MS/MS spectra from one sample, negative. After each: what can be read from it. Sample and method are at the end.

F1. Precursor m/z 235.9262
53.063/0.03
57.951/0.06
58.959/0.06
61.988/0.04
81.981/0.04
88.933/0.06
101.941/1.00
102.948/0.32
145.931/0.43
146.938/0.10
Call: Likely inorganic or metal-containing ion. (p = 0.80). It comes off at 13.8 min. CE 35.

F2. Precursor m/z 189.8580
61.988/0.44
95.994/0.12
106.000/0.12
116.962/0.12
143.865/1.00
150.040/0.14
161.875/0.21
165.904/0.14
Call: Likely inorganic or metal-containing ion. A better scan would help confirm this. (p = 0.78). It comes off at 13.8 min. CE 35.

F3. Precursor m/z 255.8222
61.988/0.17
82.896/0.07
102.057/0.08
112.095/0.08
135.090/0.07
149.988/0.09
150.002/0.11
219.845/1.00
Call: Likely inorganic or metal-containing ion. A better scan would help confirm this. (p = 0.78). It comes off at 13.8 min. CE 35.

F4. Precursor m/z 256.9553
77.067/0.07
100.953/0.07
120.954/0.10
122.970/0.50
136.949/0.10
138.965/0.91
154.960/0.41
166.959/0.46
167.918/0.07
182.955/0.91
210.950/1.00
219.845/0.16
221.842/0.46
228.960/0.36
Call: Likely inorganic or metal-containing ion. (p = 0.80). It comes off at 13.8 min. CE 35.

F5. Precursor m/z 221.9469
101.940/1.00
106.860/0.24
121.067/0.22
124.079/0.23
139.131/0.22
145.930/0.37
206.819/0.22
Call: Likely inorganic or metal-containing ion. (p = 0.65). It comes off at 13.8 min. CE 35.

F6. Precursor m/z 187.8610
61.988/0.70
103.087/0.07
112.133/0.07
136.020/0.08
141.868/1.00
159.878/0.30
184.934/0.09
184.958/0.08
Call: Likely inorganic or metal-containing ion. A better scan would help confirm this. (p = 0.78). It comes off at 13.7 min. CE 35.

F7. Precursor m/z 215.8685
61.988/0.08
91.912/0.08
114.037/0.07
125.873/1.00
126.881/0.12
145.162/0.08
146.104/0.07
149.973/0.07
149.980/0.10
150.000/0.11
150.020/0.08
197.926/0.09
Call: Likely inorganic or metal-containing ion. (p = 0.80). It comes off at 13.8 min. CE 35.

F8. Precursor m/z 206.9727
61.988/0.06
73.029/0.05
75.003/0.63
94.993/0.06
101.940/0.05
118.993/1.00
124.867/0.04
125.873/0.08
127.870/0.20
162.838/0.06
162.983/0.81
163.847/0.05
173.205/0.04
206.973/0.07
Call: Likely inorganic or metal-containing ion. (p = 0.80). It comes off at 13.8 min. CE 35.

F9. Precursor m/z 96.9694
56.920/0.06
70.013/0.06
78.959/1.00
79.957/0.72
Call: Likely inorganic or metal-containing ion. (p = 0.65) The spectrum may be mixed. It comes off at 13.8 min. CE 35.

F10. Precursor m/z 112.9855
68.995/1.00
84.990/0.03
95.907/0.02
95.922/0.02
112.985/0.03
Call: [M-H]- of C2HF3O2, probably Trifluoroacetic acid, O=C(O)C(F)(F)F. Class: Carboxylic acids and derivatives. (p = 0.74). It comes off at 13.8 min. CE 35.
Structure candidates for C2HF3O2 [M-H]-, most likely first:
- Trifluoroacetic acid, O=C(O)C(F)(F)F: 0.74
- none of these: 0.26
Fragment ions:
- 68.995: CF3- loss of CO2
- 112.985: C2F3O2- precursor

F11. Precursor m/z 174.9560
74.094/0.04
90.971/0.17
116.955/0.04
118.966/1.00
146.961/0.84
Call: Reads as calcium adduct ion (CaC3H3O6-). (p = 0.89). It comes off at 13.8 min. CE 35.

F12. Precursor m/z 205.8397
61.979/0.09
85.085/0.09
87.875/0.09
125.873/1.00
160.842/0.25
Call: Likely inorganic or metal-containing ion. A better scan would help confirm this. (p = 0.78). It comes off at 13.7 min. CE 35.

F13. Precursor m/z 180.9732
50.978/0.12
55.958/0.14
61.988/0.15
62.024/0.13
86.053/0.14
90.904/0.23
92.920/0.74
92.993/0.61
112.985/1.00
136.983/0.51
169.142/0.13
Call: Ion formula probably C3HF3NaO4-. This ion alone may not settle the call. (p = 0.88). It comes off at 13.7 min. CE 35.
Fragment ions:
- 112.985: C2F3O2- loss of CHNaO2
- 136.983: C2HF3NaO2- loss of CO2

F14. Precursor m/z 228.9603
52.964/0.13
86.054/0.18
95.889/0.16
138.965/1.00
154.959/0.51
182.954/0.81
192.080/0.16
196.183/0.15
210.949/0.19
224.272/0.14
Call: Likely inorganic or metal-containing ion. (p = 0.80). It comes off at 13.8 min. CE 35.

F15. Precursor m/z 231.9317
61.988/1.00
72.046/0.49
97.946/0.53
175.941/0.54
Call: Likely inorganic or metal-containing ion. (p = 0.65). It comes off at 13.8 min. CE 35.

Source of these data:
Sample origin: Vibrio cholerae
Acquired on: Thermo Fusion Orbitrap
This injection: genotype: wild type; strain: N16961 background; method: rp neg; material: bacterial cells; sample source: Bacterial origin
Project: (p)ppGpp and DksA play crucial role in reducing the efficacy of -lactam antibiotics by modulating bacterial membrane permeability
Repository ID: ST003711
